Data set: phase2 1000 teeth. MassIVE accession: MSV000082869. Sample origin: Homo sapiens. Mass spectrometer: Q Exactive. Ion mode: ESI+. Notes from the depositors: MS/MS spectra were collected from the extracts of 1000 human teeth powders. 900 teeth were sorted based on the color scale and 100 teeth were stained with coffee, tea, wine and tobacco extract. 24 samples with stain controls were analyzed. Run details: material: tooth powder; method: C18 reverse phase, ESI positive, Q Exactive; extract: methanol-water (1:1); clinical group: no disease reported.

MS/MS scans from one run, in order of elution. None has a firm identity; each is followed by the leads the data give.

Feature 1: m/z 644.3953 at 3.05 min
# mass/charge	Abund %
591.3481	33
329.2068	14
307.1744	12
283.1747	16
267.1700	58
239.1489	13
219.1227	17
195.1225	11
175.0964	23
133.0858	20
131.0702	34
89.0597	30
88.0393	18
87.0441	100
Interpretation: Small ions: 133.0858 C6H13O3+, 131.0702 C6H11O3+, 89.0597 C4H9O2+, 88.0393 C3H6NO2+, 87.0441 C4H7O2+. Commonly read as 133.0858 (polyethylene glycol unit), 89.0597 (polyethylene glycol unit), though other structures fit. No formula scored well. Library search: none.

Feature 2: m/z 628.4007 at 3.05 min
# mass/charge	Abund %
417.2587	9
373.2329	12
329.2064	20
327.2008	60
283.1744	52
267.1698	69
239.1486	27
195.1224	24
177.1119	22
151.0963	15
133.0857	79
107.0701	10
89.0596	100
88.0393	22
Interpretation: Small ions: 133.0857 C6H13O3+, 107.0701 C4H11O3+, 89.0596 C4H9O2+, 88.0393 C3H6NO2+. Commonly read as 133.0857 (polyethylene glycol unit), 89.0596 (polyethylene glycol unit), though other structures fit. No formula scored well. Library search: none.

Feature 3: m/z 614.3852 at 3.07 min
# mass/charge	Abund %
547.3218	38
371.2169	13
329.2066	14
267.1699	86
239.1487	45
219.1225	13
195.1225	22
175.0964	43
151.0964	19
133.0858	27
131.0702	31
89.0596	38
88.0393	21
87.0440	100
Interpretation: Small ions: 151.0964 C6H15O4+, 133.0858 C6H13O3+, 131.0702 C6H11O3+, 89.0596 C4H9O2+, 88.0393 C3H6NO2+, 87.0440 C4H7O2+. Commonly read as 133.0858 (polyethylene glycol unit), 89.0596 (polyethylene glycol unit), though other structures fit. No formula scored well. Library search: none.

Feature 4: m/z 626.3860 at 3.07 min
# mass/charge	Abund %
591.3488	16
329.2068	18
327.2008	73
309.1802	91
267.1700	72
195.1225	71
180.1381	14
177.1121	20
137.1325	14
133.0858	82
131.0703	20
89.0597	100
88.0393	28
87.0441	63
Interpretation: Precursor loses H2O + NH3 to 591.3488. Small ions: 137.1325 C10H17+, 133.0858 C6H13O3+, 131.0703 C6H11O3+, 89.0597 C4H9O2+, 88.0393 C3H6NO2+, 87.0441 C4H7O2+. Commonly read as 133.0858 (polyethylene glycol unit), 89.0597 (polyethylene glycol unit), though other structures fit. No formula scored well. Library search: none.

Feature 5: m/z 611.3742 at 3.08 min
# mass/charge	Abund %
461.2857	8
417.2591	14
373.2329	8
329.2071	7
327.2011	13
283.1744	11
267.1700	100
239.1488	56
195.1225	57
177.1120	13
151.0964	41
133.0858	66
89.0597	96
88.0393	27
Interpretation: Small ions: 151.0964 C6H15O4+, 133.0858 C6H13O3+, 89.0597 C4H9O2+, 88.0393 C3H6NO2+. Commonly read as 133.0858 (polyethylene glycol unit), 89.0597 (polyethylene glycol unit), though other structures fit. Ranked ion formulas (unconfirmed): C28H55N2O12+, score 0.49. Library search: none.

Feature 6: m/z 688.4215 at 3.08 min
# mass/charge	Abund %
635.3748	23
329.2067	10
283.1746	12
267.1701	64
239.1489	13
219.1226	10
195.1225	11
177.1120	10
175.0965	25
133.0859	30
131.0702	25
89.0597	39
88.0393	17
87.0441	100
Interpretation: Small ions: 133.0859 C6H13O3+, 131.0702 C6H11O3+, 89.0597 C4H9O2+, 88.0393 C3H6NO2+, 87.0441 C4H7O2+. Commonly read as 133.0859 (polyethylene glycol unit), 89.0597 (polyethylene glycol unit), though other structures fit. No formula scored well. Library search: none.

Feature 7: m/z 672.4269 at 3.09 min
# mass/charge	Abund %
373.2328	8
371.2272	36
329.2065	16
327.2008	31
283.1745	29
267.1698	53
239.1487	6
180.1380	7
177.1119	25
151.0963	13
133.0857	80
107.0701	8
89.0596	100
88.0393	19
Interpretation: Small ions: 151.0963 C6H15O4+, 133.0857 C6H13O3+, 107.0701 C4H11O3+, 89.0596 C4H9O2+, 88.0393 C3H6NO2+. Commonly read as 133.0857 (polyethylene glycol unit), 89.0596 (polyethylene glycol unit), though other structures fit. No formula scored well. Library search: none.

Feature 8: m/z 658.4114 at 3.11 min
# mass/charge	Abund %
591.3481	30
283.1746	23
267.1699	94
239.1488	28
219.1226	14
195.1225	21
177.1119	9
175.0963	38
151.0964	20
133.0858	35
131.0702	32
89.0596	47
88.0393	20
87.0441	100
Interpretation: Small ions: 151.0964 C6H15O4+, 133.0858 C6H13O3+, 131.0702 C6H11O3+, 89.0596 C4H9O2+, 88.0393 C3H6NO2+, 87.0441 C4H7O2+. Commonly read as 133.0858 (polyethylene glycol unit), 89.0596 (polyethylene glycol unit), though other structures fit. No formula scored well. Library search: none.

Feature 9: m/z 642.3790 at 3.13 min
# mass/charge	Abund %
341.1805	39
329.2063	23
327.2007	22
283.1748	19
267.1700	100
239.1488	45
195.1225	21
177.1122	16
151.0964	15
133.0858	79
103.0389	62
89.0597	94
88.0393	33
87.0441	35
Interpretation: Small ions: 151.0964 C6H15O4+, 133.0858 C6H13O3+, 103.0389 C4H7O3+, 89.0597 C4H9O2+, 88.0393 C3H6NO2+, 87.0441 C4H7O2+. Commonly read as 133.0858 (polyethylene glycol unit), 89.0597 (polyethylene glycol unit), though other structures fit. No formula scored well. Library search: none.

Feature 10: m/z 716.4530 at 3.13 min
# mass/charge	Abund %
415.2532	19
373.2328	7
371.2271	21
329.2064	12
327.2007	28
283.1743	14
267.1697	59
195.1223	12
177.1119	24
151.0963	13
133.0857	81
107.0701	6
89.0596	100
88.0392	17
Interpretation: Small ions: 133.0857 C6H13O3+, 107.0701 C4H11O3+, 89.0596 C4H9O2+, 88.0392 C3H6NO2+. Commonly read as 133.0857 (polyethylene glycol unit), 89.0596 (polyethylene glycol unit), though other structures fit. No formula scored well. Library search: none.

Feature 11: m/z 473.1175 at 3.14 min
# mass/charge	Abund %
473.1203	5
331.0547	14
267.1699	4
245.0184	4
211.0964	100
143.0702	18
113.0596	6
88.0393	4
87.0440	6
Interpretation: Small ions: 143.0702 C7H11O3+, 113.0596 C6H9O2+, 87.0440 C4H7O2+. Ranked ion formulas (unconfirmed): C22H21N2O10+, score 0.15. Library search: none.

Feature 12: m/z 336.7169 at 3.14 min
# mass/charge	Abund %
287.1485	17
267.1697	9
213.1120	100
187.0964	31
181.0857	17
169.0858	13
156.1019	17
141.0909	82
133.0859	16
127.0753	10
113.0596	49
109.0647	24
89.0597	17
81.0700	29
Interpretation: Small ions: 133.0859 C6H13O3+, 127.0753 C7H11O2+, 113.0596 C6H9O2+, 109.0647 C7H9O+, 89.0597 C4H9O2+, 81.0700 C6H9+. Commonly read as 133.0859 (polyethylene glycol unit), 89.0597 (polyethylene glycol unit), though other structures fit. No formula scored well. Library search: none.

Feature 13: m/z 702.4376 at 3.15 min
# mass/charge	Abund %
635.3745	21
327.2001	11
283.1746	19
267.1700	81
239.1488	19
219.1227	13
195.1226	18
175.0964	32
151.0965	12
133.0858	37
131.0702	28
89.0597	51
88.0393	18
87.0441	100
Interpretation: Small ions: 151.0965 C6H15O4+, 133.0858 C6H13O3+, 131.0702 C6H11O3+, 89.0597 C4H9O2+, 88.0393 C3H6NO2+, 87.0441 C4H7O2+. Commonly read as 133.0858 (polyethylene glycol unit), 89.0597 (polyethylene glycol unit), though other structures fit. No formula scored well. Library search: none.

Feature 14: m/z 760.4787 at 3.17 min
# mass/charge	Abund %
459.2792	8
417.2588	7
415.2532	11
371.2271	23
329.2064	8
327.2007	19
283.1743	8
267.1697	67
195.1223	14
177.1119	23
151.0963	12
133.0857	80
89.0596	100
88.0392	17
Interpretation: Small ions: 133.0857 C6H13O3+, 89.0596 C4H9O2+, 88.0392 C3H6NO2+. Commonly read as 133.0857 (polyethylene glycol unit), 89.0596 (polyethylene glycol unit), though other structures fit. No formula scored well. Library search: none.

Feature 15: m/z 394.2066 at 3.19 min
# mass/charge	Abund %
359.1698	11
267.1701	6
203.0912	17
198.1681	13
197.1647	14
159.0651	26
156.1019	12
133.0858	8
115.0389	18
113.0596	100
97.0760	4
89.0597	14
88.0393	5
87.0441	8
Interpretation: Tentative composition C17H32NO9+. This ion alone may not settle the call. (p = 0.75).
Annotated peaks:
87.0441 C4H7O2+
88.0393 C3H6NO2+
89.0597 C4H9O2+
113.0596 C6H9O2+
115.0389 C5H7O3+
133.0858 C6H13O3+
156.1019 C8H14NO2+
159.0651 C7H11O4+
203.0912 C9H15O5+
359.1698 C17H27O8+

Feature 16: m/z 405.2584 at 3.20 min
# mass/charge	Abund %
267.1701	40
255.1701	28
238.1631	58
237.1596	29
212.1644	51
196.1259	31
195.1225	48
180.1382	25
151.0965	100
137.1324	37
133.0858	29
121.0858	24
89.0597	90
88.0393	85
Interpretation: Ranked ion formulas (unconfirmed): C19H37N2O7+, score 0.72. If right, neutral C19H36N2O7, [M+H]+. If C19H37N2O7+: fragments: 255.1701 C13H23N2O3+, 212.1644 C12H22NO2+, 195.1225 C8H19O5+, 180.1382 C11H18NO+, 151.0965 C6H15O4+, 137.1324 C10H17+, 133.0858 C6H13O3+, 121.0858 C5H13O3+, 89.0597 C4H9O2+, 88.0393 C3H6NO2+. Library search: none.

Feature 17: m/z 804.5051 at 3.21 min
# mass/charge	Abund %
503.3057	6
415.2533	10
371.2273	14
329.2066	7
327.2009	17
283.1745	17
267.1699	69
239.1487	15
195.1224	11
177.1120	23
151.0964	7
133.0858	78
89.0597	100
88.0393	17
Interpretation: Small ions: 151.0964 C6H15O4+, 133.0858 C6H13O3+, 89.0597 C4H9O2+, 88.0393 C3H6NO2+. Commonly read as 133.0858 (polyethylene glycol unit), 89.0597 (polyethylene glycol unit), though other structures fit. No formula scored well. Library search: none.

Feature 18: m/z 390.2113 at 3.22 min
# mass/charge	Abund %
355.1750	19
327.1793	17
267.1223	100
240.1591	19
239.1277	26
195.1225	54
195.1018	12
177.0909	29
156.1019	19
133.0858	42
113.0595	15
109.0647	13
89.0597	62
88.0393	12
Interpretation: Likely formula C18H28O8 ([M+NH4]+, ion C18H32NO8+). (p = 0.82).
Annotated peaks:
89.0597 C4H9O2+
109.0647 C7H9O+
113.0595 C6H9O2+
133.0858 C6H13O3+
156.1019 C8H14NO2+
177.0909 C11H13O2+
195.1018 C11H15O3+
195.1225 C8H19O5+
239.1277 C13H19O4+
240.1591 C13H22NO3+
327.1793 C17H27O6+
355.1750 C18H27O7+

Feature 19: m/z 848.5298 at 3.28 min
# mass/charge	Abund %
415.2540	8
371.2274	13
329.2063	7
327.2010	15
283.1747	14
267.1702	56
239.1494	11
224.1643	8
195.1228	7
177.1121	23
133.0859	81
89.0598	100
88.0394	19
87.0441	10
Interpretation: Small ions: 133.0859 C6H13O3+, 89.0598 C4H9O2+, 88.0394 C3H6NO2+, 87.0441 C4H7O2+. Commonly read as 133.0859 (polyethylene glycol unit), 89.0598 (polyethylene glycol unit), though other structures fit. No formula scored well. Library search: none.

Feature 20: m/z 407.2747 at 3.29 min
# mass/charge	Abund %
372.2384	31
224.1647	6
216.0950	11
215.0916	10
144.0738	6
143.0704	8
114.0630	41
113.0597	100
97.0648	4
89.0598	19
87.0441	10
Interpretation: Precursor loses H2O + NH3 to 372.2384. Small ions: 143.0704 C7H11O3+, 113.0597 C6H9O2+, 89.0598 C4H9O2+, 87.0441 C4H7O2+. Commonly read as 89.0598 (polyethylene glycol unit), though other structures fit. No formula scored well. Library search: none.

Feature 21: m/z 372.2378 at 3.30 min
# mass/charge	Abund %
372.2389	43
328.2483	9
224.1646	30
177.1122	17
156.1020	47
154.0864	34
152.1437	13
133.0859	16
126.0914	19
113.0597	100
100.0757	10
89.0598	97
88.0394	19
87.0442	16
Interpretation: Tentative composition C19H34NO6+. (p = 0.60).
Annotated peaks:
87.0442 C4H7O2+
88.0394 C3H6NO2+
89.0598 C4H9O2+
100.0757 C5H10NO+
113.0597 C6H9O2+
126.0914 C7H12NO+
133.0859 C6H13O3+
152.1437 C10H18N+
154.0864 C8H12NO2+
156.1020 C8H14NO2+
177.1122 C8H17O4+
224.1646 C13H22NO2+
328.2483 C18H34NO4+
372.2389 C19H34NO6+ (precursor)

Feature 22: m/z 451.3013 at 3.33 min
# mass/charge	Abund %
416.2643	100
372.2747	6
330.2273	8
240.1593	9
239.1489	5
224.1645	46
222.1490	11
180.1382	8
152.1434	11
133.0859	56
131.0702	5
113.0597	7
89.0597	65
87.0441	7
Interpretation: Precursor loses H2O + NH3 to 416.2643. Small ions: 152.1434 C10H18N+, 133.0859 C6H13O3+, 113.0597 C6H9O2+, 89.0597 C4H9O2+, 87.0441 C4H7O2+. Commonly read as 133.0859 (polyethylene glycol unit), 89.0597 (polyethylene glycol unit), though other structures fit. Ranked ion formulas (unconfirmed): C21H43N2O8+, score 0.31. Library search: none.

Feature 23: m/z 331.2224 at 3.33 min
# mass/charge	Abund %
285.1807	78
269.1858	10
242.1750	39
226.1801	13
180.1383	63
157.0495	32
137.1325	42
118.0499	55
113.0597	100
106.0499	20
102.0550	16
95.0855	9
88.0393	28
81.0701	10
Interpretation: Tentative composition C16H31N2O5+. (p = 0.55).
Annotated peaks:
81.0701 C6H9+
88.0393 C3H6NO2+
95.0855 C7H11+
102.0550 C4H8NO2+
106.0499 C3H8NO3+
113.0597 C6H9O2+
118.0499 C4H8NO3+
137.1325 C10H17+
157.0495 C7H9O4+
180.1383 C11H18NO+
226.1801 C13H24NO2+
242.1750 C13H24NO3+
269.1858 C14H25N2O3+
285.1807 C14H25N2O4+

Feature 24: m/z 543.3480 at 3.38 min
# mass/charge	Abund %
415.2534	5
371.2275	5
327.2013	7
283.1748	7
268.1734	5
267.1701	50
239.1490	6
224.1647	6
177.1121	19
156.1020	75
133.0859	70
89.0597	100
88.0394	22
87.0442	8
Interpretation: Small ions: 156.1020 C8H14NO2+, 133.0859 C6H13O3+, 89.0597 C4H9O2+, 88.0394 C3H6NO2+, 87.0442 C4H7O2+. Commonly read as 133.0859 (polyethylene glycol unit), 89.0597 (polyethylene glycol unit), though other structures fit. Ranked ion formulas (unconfirmed): C24H51N2O11+, score 0.12. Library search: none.

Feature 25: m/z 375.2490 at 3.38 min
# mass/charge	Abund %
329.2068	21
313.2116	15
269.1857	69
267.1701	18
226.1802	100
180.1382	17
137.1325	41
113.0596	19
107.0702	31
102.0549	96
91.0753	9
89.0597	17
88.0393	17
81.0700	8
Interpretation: Tentative composition C18H35N2O6+. (p = 0.60).
Annotated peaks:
81.0700 C6H9+
88.0393 C3H6NO2+
89.0597 C4H9O2+
91.0753 C4H11O2+
102.0549 C4H8NO2+
107.0702 C4H11O3+
113.0596 C6H9O2+
137.1325 C10H17+
180.1382 C11H18NO+
226.1802 C13H24NO2+
269.1857 C14H25N2O3+
313.2116 C16H29N2O4+
329.2068 C16H29N2O5+

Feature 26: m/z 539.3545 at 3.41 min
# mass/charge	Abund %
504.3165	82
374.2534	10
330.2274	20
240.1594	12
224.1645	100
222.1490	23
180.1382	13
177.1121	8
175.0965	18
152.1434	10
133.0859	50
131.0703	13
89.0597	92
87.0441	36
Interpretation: Precursor loses H2O + NH3 to 504.3165. Small ions: 152.1434 C10H18N+, 133.0859 C6H13O3+, 131.0703 C6H11O3+, 89.0597 C4H9O2+, 87.0441 C4H7O2+. Commonly read as 133.0859 (polyethylene glycol unit), 89.0597 (polyethylene glycol unit), though other structures fit. Ranked ion formulas (unconfirmed): C25H51N2O10+, score 0.13. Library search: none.

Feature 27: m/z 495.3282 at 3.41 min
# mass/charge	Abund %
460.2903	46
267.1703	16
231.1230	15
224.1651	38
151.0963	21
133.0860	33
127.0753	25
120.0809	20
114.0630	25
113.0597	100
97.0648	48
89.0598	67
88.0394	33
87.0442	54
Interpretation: Precursor loses H2O + NH3 to 460.2903. Small ions: 133.0860 C6H13O3+, 127.0753 C7H11O2+, 120.0809 C8H10N+, 113.0597 C6H9O2+, 97.0648 C6H9O+, 89.0598 C4H9O2+, 88.0394 C3H6NO2+, 87.0442 C4H7O2+. Commonly read as 133.0860 (polyethylene glycol unit), 120.0809 (phenylalanine immonium), 89.0598 (polyethylene glycol unit), though other structures fit. No formula scored well. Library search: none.

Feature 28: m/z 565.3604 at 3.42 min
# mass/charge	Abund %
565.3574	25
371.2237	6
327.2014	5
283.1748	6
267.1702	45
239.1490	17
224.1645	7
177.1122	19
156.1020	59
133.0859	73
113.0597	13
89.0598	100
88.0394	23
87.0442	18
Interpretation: Small ions: 156.1020 C8H14NO2+, 133.0859 C6H13O3+, 113.0597 C6H9O2+, 89.0598 C4H9O2+, 88.0394 C3H6NO2+, 87.0442 C4H7O2+. Commonly read as 133.0859 (polyethylene glycol unit), 89.0598 (polyethylene glycol unit), though other structures fit. No formula scored well. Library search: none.

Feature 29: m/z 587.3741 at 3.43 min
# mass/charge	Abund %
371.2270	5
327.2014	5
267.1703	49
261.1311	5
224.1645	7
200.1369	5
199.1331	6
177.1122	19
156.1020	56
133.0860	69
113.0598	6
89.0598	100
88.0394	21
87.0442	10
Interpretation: Small ions: 156.1020 C8H14NO2+, 133.0860 C6H13O3+, 113.0598 C6H9O2+, 89.0598 C4H9O2+, 88.0394 C3H6NO2+, 87.0442 C4H7O2+. Commonly read as 133.0860 (polyethylene glycol unit), 89.0598 (polyethylene glycol unit), though other structures fit. No formula scored well. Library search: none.
